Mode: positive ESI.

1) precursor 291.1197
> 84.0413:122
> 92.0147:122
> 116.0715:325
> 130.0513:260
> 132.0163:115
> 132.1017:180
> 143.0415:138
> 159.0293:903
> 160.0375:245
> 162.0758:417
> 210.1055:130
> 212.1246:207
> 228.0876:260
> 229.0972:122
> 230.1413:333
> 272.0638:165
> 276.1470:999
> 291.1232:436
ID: Ion formula probably C11H19N2O7+. The call may need more than this one scan. Elutes at 0.6 min.

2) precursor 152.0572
> 79.0191:42
> 108.0831:25
> 113.9629:20
> 120.0291:53
> 128.0202:84
> 135.0289:145 = C5H3N4O+ (loss of NH3)
> 152.0567:999 = C5H6N5O+ (precursor)
ID: Ion formula probably C5H6N5O+. Confidence 0.82. Elutes at 0.6 min.

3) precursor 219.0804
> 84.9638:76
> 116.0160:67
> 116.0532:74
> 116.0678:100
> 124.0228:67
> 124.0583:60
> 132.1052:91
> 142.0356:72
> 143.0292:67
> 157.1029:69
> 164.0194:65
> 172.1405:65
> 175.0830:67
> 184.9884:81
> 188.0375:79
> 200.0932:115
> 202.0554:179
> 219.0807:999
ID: Ion formula probably C8H15N2O3S+. The call may need more than this one scan. Elutes at 0.7 min.

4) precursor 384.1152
> 111.1174:70 = C8H15+
> 115.0863:64 = C5H11N2O+
> 126.8785:98
> 152.0569:83 = C5H6N5O+
> 162.0762:196
> 163.0791:80
> 188.0967:64
> 216.9982:74 = C7H5O8+
> 234.0671:86
> 252.0721:999 = C9H10N5O4+ from *n1cnc2c(NC(CC(=O)O)C(=O)O)ncnc21
> 253.0750:74
> 290.9882:77
> 292.9274:95
> 296.0743:80
> 313.2214:70
> 345.0488:80
> 371.1488:98
> 384.1183:708 = C14H18N5O8+ (precursor)
ID: Likely S-N6-succinyladenosine, O=C(O)CC(Nc1ncnc2c1ncn2C1OC(CO)C(O)C1O)C(=O)O (C14H17N5O8, [M+H]+). Confidence 0.79. Elutes at 0.9 min.
Candidates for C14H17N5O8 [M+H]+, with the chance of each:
  S-N6-succinyladenosine, O=C(O)CC(Nc1ncnc2c1ncn2C1OC(CO)C(O)C1O)C(=O)O (79%)
  none of these (21%)

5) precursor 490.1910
> 115.0819:70
> 120.0811:93 = C8H10N+
> 130.0223:64
> 132.0555:72
> 136.0599:124 = C4H10NO4+
> 146.0555:76
> 244.0982:126 = C14H14NO3+
> 264.1232:175 = C14H18NO4+
> 282.1330:66 = C14H20NO5+
> 292.1201:383 = C15H18NO5+
> 310.1316:431
> 311.1342:101
> 312.1344:115
> 321.1196:66 = C13H21O9+
> 364.0470:72
> 472.1789:999 = C21H30NO11+ (loss of H2O)
> 473.1873:91
> 474.1675:68
ID: Ion formula probably C21H32NO12+. This scan alone may not settle the call. Confidence 0.75. Elutes at 0.9 min.

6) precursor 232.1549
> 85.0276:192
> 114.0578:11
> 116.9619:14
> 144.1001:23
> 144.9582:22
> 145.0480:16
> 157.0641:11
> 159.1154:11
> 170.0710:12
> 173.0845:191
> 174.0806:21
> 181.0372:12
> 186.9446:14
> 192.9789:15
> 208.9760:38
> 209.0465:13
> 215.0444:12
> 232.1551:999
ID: Ion formula C11H22NO4+; adduct and structure open. Elutes at 0.9 min.

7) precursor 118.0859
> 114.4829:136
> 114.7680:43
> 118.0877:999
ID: Ion formula probably C5H12NO2+. This scan alone may not settle the call. Elutes at 1.0 min.

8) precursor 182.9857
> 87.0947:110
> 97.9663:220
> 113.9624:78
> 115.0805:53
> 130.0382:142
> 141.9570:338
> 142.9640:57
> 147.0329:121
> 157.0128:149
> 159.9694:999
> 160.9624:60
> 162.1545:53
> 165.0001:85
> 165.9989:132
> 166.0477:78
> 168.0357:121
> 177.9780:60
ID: Likely inorganic or metal-containing ion. Confidence 0.80. Elutes at 1.0 min.

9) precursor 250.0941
> 136.0621:989 = C5H6N5+
> 250.0939:999 = C10H12N5O3+ (precursor)
ID: C10H12N5O3+; most likely C10H11N5O3 as [M+H]+. No structure assigned. Confidence 0.83. Elutes at 1.0 min.
Candidates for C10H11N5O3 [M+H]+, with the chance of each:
  Nc1ncnc2c1ncn2C1OC(CO)C=C1O (10%)
  Nc1ncnc2c1ncn2C1C=C(O)C(CO)O1 (in silico) (6%)
  Nc1ncnc2c1ncn2C1OC(CO)C2OC21 (3%)
  none of these (81%)

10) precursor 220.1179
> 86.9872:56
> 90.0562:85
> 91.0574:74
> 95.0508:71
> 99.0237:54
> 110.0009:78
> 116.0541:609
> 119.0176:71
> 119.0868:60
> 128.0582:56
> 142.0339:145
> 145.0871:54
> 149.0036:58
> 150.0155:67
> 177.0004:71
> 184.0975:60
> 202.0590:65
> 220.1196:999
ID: Ion formula C9H18NO5+; adduct and structure open. This scan alone may not settle the call. Elutes at 1.0 min.

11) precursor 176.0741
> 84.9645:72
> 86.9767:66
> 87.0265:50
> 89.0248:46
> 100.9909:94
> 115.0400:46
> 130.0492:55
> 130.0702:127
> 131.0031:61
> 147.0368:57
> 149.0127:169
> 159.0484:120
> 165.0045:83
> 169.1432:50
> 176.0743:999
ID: Ion formula probably C7H14NO2S+. This scan alone may not settle the call. Elutes at 1.2 min.

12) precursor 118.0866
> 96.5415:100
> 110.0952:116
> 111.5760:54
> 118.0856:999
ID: Ion formula probably C5H12NO2+. This scan alone may not settle the call. Elutes at 1.5 min.

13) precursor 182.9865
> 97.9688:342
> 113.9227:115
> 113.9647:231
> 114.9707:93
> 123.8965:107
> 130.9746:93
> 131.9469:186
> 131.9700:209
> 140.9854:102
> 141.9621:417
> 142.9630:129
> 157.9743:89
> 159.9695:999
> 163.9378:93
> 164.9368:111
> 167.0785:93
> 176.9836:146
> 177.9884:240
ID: Likely inorganic or metal-containing ion. This scan alone may not settle the call. Confidence 0.78. Elutes at 1.5 min.

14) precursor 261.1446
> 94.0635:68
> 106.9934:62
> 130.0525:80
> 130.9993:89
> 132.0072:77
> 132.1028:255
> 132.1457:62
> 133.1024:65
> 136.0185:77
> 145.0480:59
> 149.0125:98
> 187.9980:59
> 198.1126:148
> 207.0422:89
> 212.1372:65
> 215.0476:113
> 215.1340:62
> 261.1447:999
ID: Ion formula probably C11H21N2O5+. This scan alone may not settle the call. Elutes at 2.0 min.

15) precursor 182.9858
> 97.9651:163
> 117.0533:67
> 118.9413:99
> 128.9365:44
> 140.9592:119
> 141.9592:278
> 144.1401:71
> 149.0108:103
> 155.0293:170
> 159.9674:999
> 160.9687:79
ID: Likely inorganic or metal-containing ion. Confidence 0.80. Elutes at 2.1 min.

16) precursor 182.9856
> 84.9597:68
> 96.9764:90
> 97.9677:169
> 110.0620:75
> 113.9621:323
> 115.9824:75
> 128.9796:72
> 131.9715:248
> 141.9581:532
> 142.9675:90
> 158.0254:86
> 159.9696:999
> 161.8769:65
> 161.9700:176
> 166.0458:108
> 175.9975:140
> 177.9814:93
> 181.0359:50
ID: Likely inorganic or metal-containing ion. Confidence 0.80. Elutes at 2.6 min.

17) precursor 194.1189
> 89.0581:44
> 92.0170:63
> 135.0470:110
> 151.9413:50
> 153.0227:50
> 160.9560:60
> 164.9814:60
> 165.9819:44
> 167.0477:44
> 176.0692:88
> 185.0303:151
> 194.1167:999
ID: Ion formula probably C11H16NO2+. This scan alone may not settle the call. Elutes at 3.0 min.

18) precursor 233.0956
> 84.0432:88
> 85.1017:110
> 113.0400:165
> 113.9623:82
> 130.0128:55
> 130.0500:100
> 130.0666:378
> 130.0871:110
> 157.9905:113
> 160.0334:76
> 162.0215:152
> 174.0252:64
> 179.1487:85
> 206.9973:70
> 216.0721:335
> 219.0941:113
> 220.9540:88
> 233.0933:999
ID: Ion formula probably C9H17N2O3S+. Elutes at 3.0 min.

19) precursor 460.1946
> 136.0638:560
> 152.0606:176
> 180.0900:353
> 194.1015:172 = C7H16NO5+
> 248.1559:133
> 290.1678:153
> 313.1439:999
> 314.1388:157
> 325.0318:125
> 348.7079:184
> 382.1651:176 = C18H20N7O3+ (loss of C2H6O3)
> 406.4826:168
> 417.0332:184
> 430.2516:129
> 439.7613:168
> 449.2099:125
> 458.4920:196
> 460.1960:482 = C20H26N7O6+ (precursor)
ID: [M+H]+ of C20H25N7O6; best candidate, uncertain: 5-methyltetrahydrofolic acid, CN1c2c(nc(N)[nH]c2=O)NCC1CNc1ccc(C(=O)NC(CCC(=O)O)C(=O)O)cc1. Confidence 0.56. Elutes at 3.0 min.
Candidates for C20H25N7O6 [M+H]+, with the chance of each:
  5-methyltetrahydrofolic acid, CN1c2c(nc(N)[nH]c2=O)NCC1CNc1ccc(C(=O)NC(CCC(=O)O)C(=O)O)cc1 (56%)
  Nc1nc2c(c(=O)[nH]1)NC(CCNc1ccc(C(=O)NC(CCC(=O)O)C(=O)O)cc1)CN2 (13%)
  none of these (31%)

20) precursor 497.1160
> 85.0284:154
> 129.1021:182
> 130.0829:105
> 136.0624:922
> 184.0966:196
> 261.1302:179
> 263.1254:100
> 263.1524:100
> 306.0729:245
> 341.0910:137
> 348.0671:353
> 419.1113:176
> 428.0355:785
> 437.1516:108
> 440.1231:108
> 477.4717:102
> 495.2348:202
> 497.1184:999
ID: Ion formula probably C18H22N6O9P+. This scan alone may not settle the call. Elutes at 3.1 min.

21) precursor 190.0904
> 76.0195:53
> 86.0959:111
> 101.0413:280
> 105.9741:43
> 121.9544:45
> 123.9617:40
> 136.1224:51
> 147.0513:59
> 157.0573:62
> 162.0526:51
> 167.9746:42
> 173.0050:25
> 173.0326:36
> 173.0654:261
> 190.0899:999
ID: Ion formula probably C8H16NO2S+. This scan alone may not settle the call. Elutes at 3.1 min.

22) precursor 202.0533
> 86.0942:147
> 112.0219:133 = C5H6NS+ (loss of C3H6O3)
> 116.9728:82
> 117.9750:119
> 128.0520:92 = C6H10NS+ (loss of C2H2O3)
> 131.0056:115
> 139.0341:133
> 143.1240:110
> 154.8069:69
> 156.0480:999 = C7H10NOS+ (loss of CH2O2)
> 156.8663:78
> 158.1269:73
> 178.0496:133
> 184.0515:115
> 195.0937:128
> 202.0550:889 = C8H12NO3S+ (precursor)
ID: C8H12NO3S+; most likely C8H11NO3S as [M+H]+. No structure assigned. Confidence 0.81. Elutes at 3.3 min.

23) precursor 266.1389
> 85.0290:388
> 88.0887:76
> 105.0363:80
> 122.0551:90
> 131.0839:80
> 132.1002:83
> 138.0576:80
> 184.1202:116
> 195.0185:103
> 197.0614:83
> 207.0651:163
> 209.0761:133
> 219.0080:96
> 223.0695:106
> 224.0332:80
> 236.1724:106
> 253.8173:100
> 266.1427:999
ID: Losses from the precursor: C3H9N to 207.0651. By mass alone: 85.0290 C4H5O2+. No confident formula. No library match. Elutes at 3.3 min.

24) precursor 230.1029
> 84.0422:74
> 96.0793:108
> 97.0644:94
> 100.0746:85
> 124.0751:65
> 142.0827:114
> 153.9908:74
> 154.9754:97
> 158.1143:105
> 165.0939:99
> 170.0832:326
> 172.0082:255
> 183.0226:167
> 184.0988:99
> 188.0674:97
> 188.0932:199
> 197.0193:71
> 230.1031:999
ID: Ion formula probably C10H16NO5+. This scan alone may not settle the call. Elutes at 3.4 min.

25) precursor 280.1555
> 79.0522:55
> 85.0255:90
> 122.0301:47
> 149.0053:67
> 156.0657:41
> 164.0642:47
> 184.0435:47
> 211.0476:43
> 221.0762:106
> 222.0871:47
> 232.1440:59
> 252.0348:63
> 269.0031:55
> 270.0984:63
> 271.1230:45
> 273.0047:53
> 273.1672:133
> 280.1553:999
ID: Ion formula probably C15H22NO4+. This scan alone may not settle the call. Elutes at 3.5 min.

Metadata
Sample origin: Mus musculus
MS platform: Bruker impact HD (Q-TOF)
Preparation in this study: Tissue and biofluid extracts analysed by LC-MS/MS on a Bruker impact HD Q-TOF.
Material: fetal liver
Time: embryonic day 17.5
Treatment: poly(I:C) (maternal immune stimulation)
Study: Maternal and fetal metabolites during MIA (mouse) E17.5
